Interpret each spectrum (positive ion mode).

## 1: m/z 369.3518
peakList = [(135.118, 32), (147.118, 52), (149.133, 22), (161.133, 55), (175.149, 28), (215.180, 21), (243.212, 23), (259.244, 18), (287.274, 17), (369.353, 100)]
Ion formula probably C27H45+. Possibly formed in the source. It comes off at 359 s.

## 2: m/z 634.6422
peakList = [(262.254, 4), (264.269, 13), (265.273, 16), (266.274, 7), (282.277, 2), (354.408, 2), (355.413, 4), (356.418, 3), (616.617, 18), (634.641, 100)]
Tentatively the lipid Cer 42:1;O2 (C42H83NO3, [M+H-H2O]+). The selected precursor is its M+2 isotope peak. Confidence 0.65. It comes off at 502 s.

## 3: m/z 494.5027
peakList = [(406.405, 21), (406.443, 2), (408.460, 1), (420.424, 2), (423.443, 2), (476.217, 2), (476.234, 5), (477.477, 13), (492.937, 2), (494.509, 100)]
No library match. Candidate ion formulas, none certain: C31H64N3O+ 0.81. If right, neutral C31H63N3O, [M+H]+. Under C31H64N3O+: assigned ions: 477.477 C31H61N2O+, 406.405 C27H52NO+. Mass differences fit NH3 to 477.477. It comes off at 518 s.

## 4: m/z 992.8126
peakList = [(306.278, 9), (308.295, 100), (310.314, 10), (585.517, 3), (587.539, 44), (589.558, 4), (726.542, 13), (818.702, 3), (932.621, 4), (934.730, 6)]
Ion C59H111NO8P+, likely [M+H]+ of C59H110NO8P; structure open. Confidence 0.77. It comes off at 522 s.
Structure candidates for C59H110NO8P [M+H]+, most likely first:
  CCCCC=CCCCCCCCCCCCCOCC(COP(=O)(O)OCCNC(=O)CCCCCCCC=CCCCCCCCC)OC(=O)CCCCCCCC=CCC=CCCCCC (0.30)
  not listed (0.70)
Peak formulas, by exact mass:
  306.278 C20H36NO+
  308.295 C20H38NO+
  587.539 C39H71O3+
  726.542 C41H77NO7P+
  934.730 C55H101NO8P+

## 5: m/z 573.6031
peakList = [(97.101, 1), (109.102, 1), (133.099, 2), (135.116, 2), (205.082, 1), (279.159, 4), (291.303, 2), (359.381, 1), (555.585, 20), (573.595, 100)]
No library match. Formula: undetermined. Small ions: 135.116 C10H15+, 109.102 C8H13+, 97.101 C7H13+. It comes off at 546 s.

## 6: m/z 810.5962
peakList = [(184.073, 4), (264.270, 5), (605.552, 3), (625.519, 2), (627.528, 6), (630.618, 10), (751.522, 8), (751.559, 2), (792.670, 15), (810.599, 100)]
Ion formula probably C44H86NNaO8P+. Class: Glycerophospholipids. Confidence 0.60. It comes off at 555 s.
Peak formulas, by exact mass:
  264.270 C18H34N+
  751.522 C41H77NaO8P+
  810.599 precursor

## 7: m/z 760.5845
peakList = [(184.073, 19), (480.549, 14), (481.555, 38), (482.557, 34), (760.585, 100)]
Ion formula probably C42H83NO8P+. It comes off at 570 s.

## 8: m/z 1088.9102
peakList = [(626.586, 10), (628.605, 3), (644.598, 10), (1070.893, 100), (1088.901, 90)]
Ion C66H122NO10+, likely [M+H]+ of C66H121NO10; structure open. Confidence 0.78. It comes off at 572 s.
Structure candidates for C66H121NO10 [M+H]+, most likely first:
  CCCCCC=CCC=CCCCCCCCCCCCCC(O)C(=O)NC(COC1OC(CO)C(O)C(O)C1OC(=O)CCCCCCCCCC=CCCCCCC)C(O)C=CCCCCCCCCCCCCC (0.28)
  CCCCCC=CCC=CCCCCCCCCCCCCCCC(O)C(=O)NC(COC1OC(CO)C(O)C(O)C1OC(=O)CCCCCCCCCC=CCCCCCC)C(O)C=CCCCCCCCCCCC (0.04)
  not listed (0.68)
Peak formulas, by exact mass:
  626.586 C42H76NO2+
  644.598 C42H78NO3+
  1070.893 C66H120NO9+
  1088.901 precursor

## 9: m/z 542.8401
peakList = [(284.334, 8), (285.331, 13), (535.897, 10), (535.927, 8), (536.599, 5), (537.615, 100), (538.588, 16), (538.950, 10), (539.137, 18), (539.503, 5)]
Reads as inorganic or metal-containing ion. Confidence 0.65. It comes off at 622 s.

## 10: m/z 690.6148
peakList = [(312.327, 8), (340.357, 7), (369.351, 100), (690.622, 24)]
Likely the lipid CE 20:4 (C47H76O2, [M+NH4]+). Confidence 0.80. It comes off at 637 s.
Peak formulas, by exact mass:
  312.327 C20H42NO+
  340.357 C22H46NO+
  369.351 C27H45+
  690.622 precursor

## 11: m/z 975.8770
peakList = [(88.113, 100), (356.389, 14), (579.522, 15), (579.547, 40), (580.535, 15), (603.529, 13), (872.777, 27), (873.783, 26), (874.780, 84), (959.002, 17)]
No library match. Formula: undetermined. Small ions: 88.113 C5H14N+. It comes off at 652 s.

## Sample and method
Sample origin: Mus musculus
Material: dorsal root ganglia
Strain: C57BL/6
Treatment: high-fat diet plus streptozotocin
Time: 24 weeks of age
Project: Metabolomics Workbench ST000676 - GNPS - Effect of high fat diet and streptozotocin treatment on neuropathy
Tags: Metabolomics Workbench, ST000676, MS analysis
